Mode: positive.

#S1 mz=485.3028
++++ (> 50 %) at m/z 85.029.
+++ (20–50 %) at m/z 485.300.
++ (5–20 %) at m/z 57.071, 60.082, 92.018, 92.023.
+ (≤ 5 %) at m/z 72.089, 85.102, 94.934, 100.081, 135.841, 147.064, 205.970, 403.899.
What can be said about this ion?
Low-mass fragments fit 85.029 C4H5O2+, 57.071 C4H9+. Retention 8.0 min.

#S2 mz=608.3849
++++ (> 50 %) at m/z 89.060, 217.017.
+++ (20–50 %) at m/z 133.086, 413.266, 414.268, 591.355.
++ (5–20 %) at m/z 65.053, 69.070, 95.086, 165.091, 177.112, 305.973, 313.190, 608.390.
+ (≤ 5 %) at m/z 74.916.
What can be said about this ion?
Ion formula C26H58NO14+; adduct and structure open. Retention 8.0 min.

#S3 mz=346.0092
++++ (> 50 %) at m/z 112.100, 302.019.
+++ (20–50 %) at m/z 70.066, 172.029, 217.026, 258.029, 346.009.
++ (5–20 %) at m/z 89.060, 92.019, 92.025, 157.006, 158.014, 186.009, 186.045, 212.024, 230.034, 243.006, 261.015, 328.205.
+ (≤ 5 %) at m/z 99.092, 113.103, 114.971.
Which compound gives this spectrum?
Mass differences fit CO2 to 302.019. Low-mass fragments fit 92.025 C4H2N3+, 89.060 C4H9O2+. Retention 8.0 min.

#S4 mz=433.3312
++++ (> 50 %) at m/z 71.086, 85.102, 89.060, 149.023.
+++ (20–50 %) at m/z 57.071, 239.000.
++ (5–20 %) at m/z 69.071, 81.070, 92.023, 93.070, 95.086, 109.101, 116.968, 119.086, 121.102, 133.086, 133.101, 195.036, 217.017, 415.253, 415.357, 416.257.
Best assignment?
C27H45O4+; most likely C27H44O4 as [M+H]+. No structure assigned. Class: Benzene and substituted derivatives. Retention 8.0 min.
Structure candidates for C27H44O4 [M+H]+, most likely first: CC(C)CCCCCCCOC(=O)c1ccccc1C(=O)OCCCCCCC(C)C, p=0.14; 2-O-decyl 1-O-nonyl benzene-1,2-dicarboxylate, CCCCCCCCCCOC(=O)c1ccccc1C(=O)OCCCCCCCCC, p=0.09; something else, p=0.77
Assigned peaks: m/z 57.071 C4H9+; m/z 69.071 C5H9+; m/z 71.086 C5H11+; m/z 81.070 C6H9+; m/z 85.102 C6H13+; m/z 93.070 C7H9+; m/z 95.086 C7H11+; m/z 109.101 C8H13+; m/z 119.086 C9H11+; m/z 121.102 C9H13+; m/z 133.101 C10H13+; m/z 149.023 C8H5O3+

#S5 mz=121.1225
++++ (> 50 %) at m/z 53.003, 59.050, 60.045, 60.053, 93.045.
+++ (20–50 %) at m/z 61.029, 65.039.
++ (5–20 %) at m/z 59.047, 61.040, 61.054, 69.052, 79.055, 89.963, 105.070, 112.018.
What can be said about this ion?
No annotation. Retention 8.0 min.

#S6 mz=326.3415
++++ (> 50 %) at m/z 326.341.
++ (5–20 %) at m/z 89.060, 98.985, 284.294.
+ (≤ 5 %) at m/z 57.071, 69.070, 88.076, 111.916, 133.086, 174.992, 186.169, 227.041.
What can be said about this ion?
Ion formula C21H44NO+; adduct and structure open. This scan alone may not settle the call. Retention 8.0 min.

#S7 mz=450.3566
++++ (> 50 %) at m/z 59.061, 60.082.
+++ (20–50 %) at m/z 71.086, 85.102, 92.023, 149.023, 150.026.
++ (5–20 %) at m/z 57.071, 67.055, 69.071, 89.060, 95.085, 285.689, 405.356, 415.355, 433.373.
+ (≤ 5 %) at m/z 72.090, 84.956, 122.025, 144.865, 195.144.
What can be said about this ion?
Ion formula probably C27H48NO4+. This ion alone may not settle the call. Retention 8.0 min.
Assigned peaks: m/z 57.071 C4H9+; m/z 67.055 C5H7+; m/z 69.071 C5H9+; m/z 71.086 C5H11+; m/z 85.102 C6H13+; m/z 95.085 C7H11+; m/z 149.023 C8H5O3+

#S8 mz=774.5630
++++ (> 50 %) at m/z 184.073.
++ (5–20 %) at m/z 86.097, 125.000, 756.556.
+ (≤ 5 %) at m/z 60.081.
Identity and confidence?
C42H81NO9P+; most likely C42H80NO9P as [M+H]+. No structure assigned. Class: Glycerophospholipids. Retention 8.0 min.
Assigned peaks: m/z 86.097 C5H12N+; m/z 125.000 C2H6O4P+; m/z 184.073 C5H15NO4P+; m/z 756.556 C42H79NO8P+ loss of H2O

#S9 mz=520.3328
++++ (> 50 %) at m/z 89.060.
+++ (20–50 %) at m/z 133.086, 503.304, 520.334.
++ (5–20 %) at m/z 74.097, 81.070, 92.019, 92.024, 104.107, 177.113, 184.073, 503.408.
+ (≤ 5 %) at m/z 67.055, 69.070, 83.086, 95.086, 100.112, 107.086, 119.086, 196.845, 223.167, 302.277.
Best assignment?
[M+NH4]+ of C22H46O12; a weak lead is undecaethylene glycol, OCCOCCOCCOCCOCCOCCOCCOCCOCCOCCOCCO or something close to it. Class: Organooxygen compounds. Retention 8.1 min.
Structure candidates for C22H46O12 [M+NH4]+, most likely first: undecaethylene glycol, OCCOCCOCCOCCOCCOCCOCCOCCOCCOCCOCCO, p=0.36; something else, p=0.64
Assigned peaks: m/z 67.055 C5H7+; m/z 69.070 C5H9+; m/z 81.070 C6H9+; m/z 83.086 C6H11+; m/z 89.060 C4H9O2+; m/z 95.086 C7H11+; m/z 107.086 C8H11+; m/z 119.086 C9H11+; m/z 133.086 C6H13O3+; m/z 177.113 C8H17O4+; m/z 184.073 C9H12O4+•; m/z 520.334 precursor

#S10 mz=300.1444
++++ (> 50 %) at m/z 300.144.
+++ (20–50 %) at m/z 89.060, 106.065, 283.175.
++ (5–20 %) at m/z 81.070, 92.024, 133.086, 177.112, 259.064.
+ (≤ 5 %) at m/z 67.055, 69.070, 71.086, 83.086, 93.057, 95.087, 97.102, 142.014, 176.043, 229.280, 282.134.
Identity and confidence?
Mass differences fit H2O to 282.134. Low-mass fragments fit 106.065 C7H8N+, 97.102 C7H13+, 89.060 C4H9O2+, 83.086 C6H11+, 81.070 C6H9+. Retention 8.1 min.

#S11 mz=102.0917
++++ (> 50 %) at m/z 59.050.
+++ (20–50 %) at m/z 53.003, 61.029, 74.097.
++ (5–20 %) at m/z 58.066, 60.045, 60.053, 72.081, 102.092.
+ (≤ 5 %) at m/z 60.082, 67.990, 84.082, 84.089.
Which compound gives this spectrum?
Ion formula probably C5H12NO+. Retention 8.1 min.
Assigned peaks: m/z 58.066 C3H8N+ loss of C2H4O; m/z 59.050 C3H7O+ loss of C2H5N; m/z 60.045 C2H6NO+ loss of C3H6; m/z 72.081 C4H10N+ loss of CH2O; m/z 74.097 C4H12N+ loss of CO; m/z 102.092 precursor

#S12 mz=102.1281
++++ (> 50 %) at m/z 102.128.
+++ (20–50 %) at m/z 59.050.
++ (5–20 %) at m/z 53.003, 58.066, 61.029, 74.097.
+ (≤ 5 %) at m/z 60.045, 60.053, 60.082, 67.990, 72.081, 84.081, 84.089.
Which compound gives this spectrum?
Ion formula probably C6H16N+. Retention 8.1 min.

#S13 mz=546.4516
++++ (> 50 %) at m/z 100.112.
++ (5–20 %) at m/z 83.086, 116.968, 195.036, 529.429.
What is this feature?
Ranked ion formulas (unconfirmed): C34H60NO4+, score 0.87. Low-mass fragments fit 100.112 C6H14N+, 83.086 C6H11+. Retention 8.1 min.

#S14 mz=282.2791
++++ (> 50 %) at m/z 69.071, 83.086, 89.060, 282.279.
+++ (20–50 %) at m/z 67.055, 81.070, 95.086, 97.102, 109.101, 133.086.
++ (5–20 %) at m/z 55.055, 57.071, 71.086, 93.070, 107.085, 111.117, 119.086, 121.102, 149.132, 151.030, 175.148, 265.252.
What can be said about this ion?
Ion formula C18H36NO+; adduct and structure open. Class: Fatty Acyls. Retention 8.1 min.
Assigned peaks: m/z 55.055 C4H7+; m/z 57.071 C4H9+; m/z 67.055 C5H7+; m/z 69.071 C5H9+; m/z 71.086 C5H11+; m/z 81.070 C6H9+; m/z 83.086 C6H11+ loss of C12H25NO; m/z 93.070 C7H9+ loss of C11H27NO; m/z 95.086 C7H11+ loss of C11H25NO; m/z 97.102 C7H13+ loss of C11H23NO; m/z 107.085 C8H11+ loss of C10H25NO; m/z 109.101 C8H13+ loss of C10H23NO; m/z 111.117 C8H15+ loss of C10H21NO; m/z 119.086 C9H11+ loss of C9H25NO; m/z 121.102 C9H13+ loss of C9H23NO; m/z 149.132 C11H17+ loss of C7H19NO; m/z 282.279 precursor

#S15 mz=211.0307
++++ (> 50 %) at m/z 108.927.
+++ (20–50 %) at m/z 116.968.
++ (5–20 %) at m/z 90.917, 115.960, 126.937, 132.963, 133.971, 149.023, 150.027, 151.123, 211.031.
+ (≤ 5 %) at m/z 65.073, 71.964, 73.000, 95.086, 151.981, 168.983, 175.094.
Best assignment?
Reads as inorganic or metal-containing ion. Retention 8.2 min.

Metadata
MS platform: Q-Exactive MS
Study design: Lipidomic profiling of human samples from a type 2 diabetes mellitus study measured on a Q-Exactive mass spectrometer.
Run type: pooled QC
Study: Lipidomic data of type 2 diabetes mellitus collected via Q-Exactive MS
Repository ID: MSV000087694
